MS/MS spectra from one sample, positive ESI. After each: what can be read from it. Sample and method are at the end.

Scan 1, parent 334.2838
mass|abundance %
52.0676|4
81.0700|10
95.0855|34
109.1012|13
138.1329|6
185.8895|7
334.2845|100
Fragment formulas: 109.1012 C8H13+, 95.0855 C7H11+. Ion formula probably C20H36N3O+. (p = 0.72). Retention time: 619 s.
Ranked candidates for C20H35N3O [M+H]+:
  CC=C(C)CCC=C(C)CCCn1cc(CC(C)(C)OCC)nn1, p=0.07
  N,N-bis(cyanomethyl)hexadecanamide, CCCCCCCCCCCCCCCC(=O)N(CC#N)CC#N, p=0.03
  CN1C(=O)C(CCCC2CCCCC2)(CC2CCCCC2)N=C1N, p=0.03
  none of these, p=0.87

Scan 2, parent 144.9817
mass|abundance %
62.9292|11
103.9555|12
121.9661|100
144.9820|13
Likely inorganic or metal-containing ion. (p = 0.80). Retention time: 642 s.

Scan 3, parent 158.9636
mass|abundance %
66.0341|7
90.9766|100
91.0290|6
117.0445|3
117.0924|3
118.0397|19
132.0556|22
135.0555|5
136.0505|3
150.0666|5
No confident formula. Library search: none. Retention time: 638 s.

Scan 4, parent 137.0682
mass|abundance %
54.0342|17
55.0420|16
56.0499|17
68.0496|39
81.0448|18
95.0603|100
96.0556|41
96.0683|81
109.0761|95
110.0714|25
Low-mass fragments fit 96.0556 C4H6N3+, 95.0603 C5H7N2+, 81.0448 C4H5N2+, 68.0496 C4H6N+, 56.0499 C3H6N+, 54.0342 C3H4N+. No confident formula. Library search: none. Retention time: 588 s.

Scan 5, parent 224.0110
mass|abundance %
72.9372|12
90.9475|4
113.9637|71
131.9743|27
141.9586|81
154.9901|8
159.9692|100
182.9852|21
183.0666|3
Likely inorganic or metal-containing ion. (p = 0.80). Retention time: 647 s.

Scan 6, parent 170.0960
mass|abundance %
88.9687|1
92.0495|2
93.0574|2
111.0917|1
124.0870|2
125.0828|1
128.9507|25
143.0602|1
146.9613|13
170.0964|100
The ion is C12H12N+. Retention time: 648 s.

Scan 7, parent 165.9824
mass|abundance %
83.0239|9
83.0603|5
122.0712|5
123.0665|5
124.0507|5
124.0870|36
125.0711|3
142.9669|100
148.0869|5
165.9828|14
No confident formula. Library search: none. Retention time: 600 s.

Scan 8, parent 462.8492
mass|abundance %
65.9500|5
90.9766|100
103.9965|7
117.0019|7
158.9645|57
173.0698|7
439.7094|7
Likely inorganic or metal-containing ion. (p = 0.65). Retention time: 637 s.

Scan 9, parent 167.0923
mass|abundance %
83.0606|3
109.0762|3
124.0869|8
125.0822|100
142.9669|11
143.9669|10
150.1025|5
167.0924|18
Precursor loses C2H2O to 125.0822. Peaks explained: 125.0822 C5H9N4+, 124.0869 C6H10N3+. Ion C7H11N4O+, likely [M+H]+ of C7H10N4O; structure open. (p = 0.80). Retention time: 609 s.

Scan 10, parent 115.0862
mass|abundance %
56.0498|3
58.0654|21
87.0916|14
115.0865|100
Precursor loses CO to 87.0916. Fragment formulas: 87.0916 C4H11N2+, 58.0654 C3H8N+, 56.0498 C3H6N+. [M+H]+ of C5H10N2O; best candidate, uncertain: 1,3-Dimethyl-2-imidazolidinone, CN1CCN(C)C1=O. (p = 0.68). Retention time: 628 s.
Ranked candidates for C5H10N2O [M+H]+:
  1,3-Dimethyl-2-imidazolidinone, CN1CCN(C)C1=O, p=0.68
  1-methylpiperazin-2-one, CN1CCNCC1=O, p=0.07
  none of these, p=0.25

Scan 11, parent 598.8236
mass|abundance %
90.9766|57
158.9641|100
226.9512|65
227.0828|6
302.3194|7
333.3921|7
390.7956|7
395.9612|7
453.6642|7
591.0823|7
Likely inorganic or metal-containing ion. A better scan would help confirm this. (p = 0.72). Retention time: 608 s.

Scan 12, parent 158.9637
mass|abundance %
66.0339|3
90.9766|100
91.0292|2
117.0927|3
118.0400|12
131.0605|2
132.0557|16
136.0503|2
No confident formula. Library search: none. Retention time: 617 s.

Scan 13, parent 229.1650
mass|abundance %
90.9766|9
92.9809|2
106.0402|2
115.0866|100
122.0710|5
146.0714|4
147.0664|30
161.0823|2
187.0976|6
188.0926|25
The ion is C10H21N4O2+. A better scan would help confirm this. (p = 0.92). Retention time: 641 s.

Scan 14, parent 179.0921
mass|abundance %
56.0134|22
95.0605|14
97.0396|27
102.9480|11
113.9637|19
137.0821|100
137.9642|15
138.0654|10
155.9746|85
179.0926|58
Precursor loses C2H2O to 137.0821. Fragment formulas: 137.0821 C6H9N4+, 97.0396 C4H5N2O+, 56.0134 C2H2NO+. Ion formula probably C8H11N4O+. (p = 0.80). Retention time: 610 s.

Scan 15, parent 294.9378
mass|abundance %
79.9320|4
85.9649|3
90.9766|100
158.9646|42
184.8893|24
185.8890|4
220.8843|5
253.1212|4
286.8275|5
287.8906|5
Likely inorganic or metal-containing ion. (p = 0.80). Retention time: 598 s.

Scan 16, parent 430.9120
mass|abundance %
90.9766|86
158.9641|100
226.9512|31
Likely salt cluster ion: C6H6O12Na7+. (p = 0.84). Retention time: 637 s.

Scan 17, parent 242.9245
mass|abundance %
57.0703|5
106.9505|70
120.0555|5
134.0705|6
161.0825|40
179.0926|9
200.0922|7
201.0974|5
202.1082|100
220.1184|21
No confident formula. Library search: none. Retention time: 627 s.

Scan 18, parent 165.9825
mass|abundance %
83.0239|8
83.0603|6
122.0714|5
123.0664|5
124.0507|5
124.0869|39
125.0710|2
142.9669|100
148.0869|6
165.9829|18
No confident formula. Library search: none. Retention time: 646 s.

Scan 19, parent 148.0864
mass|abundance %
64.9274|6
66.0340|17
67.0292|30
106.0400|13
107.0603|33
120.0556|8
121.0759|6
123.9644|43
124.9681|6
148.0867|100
Precursor loses HCN to 121.0759, C2H4 to 120.0556, C3H6 to 106.0400. Fragment formulas: 121.0759 C7H9N2+, 120.0556 C6H6N3+, 107.0603 C6H7N2+, 106.0400 C5H4N3+, 67.0292 C3H3N2+, 66.0340 C4H4N+. The ion is C8H10N3+. (p = 0.93). Retention time: 607 s.

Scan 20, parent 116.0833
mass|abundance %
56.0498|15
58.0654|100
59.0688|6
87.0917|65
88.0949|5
Low-mass fragments fit 58.0654 C3H8N+, 56.0498 C3H6N+. No confident formula. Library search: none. Retention time: 591 s.

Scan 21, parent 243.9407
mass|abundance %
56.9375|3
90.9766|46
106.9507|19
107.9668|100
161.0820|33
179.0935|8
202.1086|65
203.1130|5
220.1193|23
Likely salt cluster ion: C2H2NO7Na4+. (p = 0.96). Retention time: 586 s.

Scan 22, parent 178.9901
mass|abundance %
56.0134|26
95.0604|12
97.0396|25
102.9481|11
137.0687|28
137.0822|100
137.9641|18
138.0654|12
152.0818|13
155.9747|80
No confident formula. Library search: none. Retention time: 646 s.

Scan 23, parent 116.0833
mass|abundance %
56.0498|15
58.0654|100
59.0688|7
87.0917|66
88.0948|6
Low-mass fragments fit 58.0654 C3H8N+, 56.0498 C3H6N+. No confident formula. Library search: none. Retention time: 637 s.

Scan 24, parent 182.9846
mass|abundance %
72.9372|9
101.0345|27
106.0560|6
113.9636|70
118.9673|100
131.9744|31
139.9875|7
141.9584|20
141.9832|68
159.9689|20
Likely inorganic or metal-containing ion. (p = 0.80). Retention time: 603 s.

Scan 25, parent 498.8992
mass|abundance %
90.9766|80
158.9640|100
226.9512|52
Likely salt cluster ion: C7H3O10F6Na6+. (p = 0.96). Retention time: 607 s.

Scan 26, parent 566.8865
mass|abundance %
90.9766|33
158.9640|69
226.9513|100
Likely inorganic or metal-containing ion. (p = 0.80). Retention time: 645 s.

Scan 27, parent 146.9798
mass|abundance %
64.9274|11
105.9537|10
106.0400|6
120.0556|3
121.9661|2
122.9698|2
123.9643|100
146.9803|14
Likely magnesium adduct ion: MgC2H4N2O2Cl+. (p = 0.69). Retention time: 643 s.

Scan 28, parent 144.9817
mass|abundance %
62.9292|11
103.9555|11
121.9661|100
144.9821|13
Likely inorganic or metal-containing ion. (p = 0.80). Retention time: 620 s.

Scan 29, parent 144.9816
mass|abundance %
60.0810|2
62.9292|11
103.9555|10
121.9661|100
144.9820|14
Likely inorganic or metal-containing ion. (p = 0.80). Retention time: 593 s.

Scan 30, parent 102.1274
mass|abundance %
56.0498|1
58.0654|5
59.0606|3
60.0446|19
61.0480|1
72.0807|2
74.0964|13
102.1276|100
Precursor loses C2H4 to 74.0964. Peaks explained: 74.0964 C4H12N+, 72.0807 C4H10N+, 58.0654 C3H8N+. The ion is C6H16N+. Retention time: 639 s.

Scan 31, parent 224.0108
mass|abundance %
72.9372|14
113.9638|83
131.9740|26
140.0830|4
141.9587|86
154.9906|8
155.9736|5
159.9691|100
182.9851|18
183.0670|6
Likely inorganic or metal-containing ion. (p = 0.80). Retention time: 601 s.

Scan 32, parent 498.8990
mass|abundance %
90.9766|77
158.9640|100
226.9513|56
Likely salt cluster ion: C7H3O10F6Na6+. (p = 0.96). Retention time: 643 s.

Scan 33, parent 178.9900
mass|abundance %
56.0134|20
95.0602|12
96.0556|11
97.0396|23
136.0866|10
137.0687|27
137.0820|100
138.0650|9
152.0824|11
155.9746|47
No confident formula. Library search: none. Retention time: 621 s.

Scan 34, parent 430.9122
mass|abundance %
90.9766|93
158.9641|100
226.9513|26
Likely salt cluster ion: C6H6O12Na7+. (p = 0.84). Retention time: 601 s.

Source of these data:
Organism: Panthera pardus
Mass spectrometer: Q Exactive
Extract: 50% methanol
Method: LC-MS/MS, Q Exactive, DDA
Material: feces
Title: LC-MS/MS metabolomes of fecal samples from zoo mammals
